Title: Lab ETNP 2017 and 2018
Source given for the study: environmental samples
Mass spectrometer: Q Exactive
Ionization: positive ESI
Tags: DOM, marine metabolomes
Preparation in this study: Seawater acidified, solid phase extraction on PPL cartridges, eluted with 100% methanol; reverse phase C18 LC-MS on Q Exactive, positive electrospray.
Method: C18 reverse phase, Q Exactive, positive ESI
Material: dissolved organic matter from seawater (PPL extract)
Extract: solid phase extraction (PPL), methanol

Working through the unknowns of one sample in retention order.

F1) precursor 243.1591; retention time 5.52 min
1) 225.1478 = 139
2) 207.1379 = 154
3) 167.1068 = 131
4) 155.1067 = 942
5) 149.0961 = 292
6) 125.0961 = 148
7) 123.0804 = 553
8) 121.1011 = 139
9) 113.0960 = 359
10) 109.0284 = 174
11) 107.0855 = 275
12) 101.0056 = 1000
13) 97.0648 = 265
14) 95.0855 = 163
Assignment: Likely formula C13H22O4 ([M+H]+, ion C13H23O4+). (p = 0.90).
Peak assignments: 225.1478 C13H21O3+ loss of H2O | 207.1379 C13H19O2+ loss of 2 H2O | 167.1068 C10H15O2+ loss of C3H8O2 | 155.1067 C9H15O2+ loss of C4H8O2 | 149.0961 C10H13O+ loss of C3H10O3 | 125.0961 C8H13O+ | 123.0804 C8H11O+ | 113.0960 C7H13O+ | 109.0284 C6H5O2+ | 107.0855 C8H11+ | 97.0648 C6H9O+ | 95.0855 C7H11+

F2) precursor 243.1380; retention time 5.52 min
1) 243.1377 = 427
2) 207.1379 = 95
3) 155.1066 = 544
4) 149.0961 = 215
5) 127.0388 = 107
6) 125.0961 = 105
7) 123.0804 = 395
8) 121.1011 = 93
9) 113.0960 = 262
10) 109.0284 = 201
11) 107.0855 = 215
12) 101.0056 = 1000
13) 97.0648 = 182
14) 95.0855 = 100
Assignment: Ion formula probably C16H19O2+. (p = 0.69).
Peak assignments: 243.1377 precursor | 155.1066 C9H15O2+ loss of C7H4 | 149.0961 C10H13O+ loss of C6H6O | 125.0961 C8H13O+ | 123.0804 C8H11O+ | 113.0960 C7H13O+ | 109.0284 C6H5O2+ | 107.0855 C8H11+ | 97.0648 C6H9O+ | 95.0855 C7H11+

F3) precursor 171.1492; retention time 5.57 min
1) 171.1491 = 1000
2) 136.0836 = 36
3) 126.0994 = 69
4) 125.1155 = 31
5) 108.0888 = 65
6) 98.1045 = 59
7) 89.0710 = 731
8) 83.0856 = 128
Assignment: Likely formula C9H18N2O ([M+H]+, ion C9H19N2O+). A better scan would help confirm this. (p = 0.74).
Peak assignments: 171.1491 precursor | 89.0710 C3H9N2O+ loss of C6H10 | 83.0856 C6H11+ loss of C3H8N2O
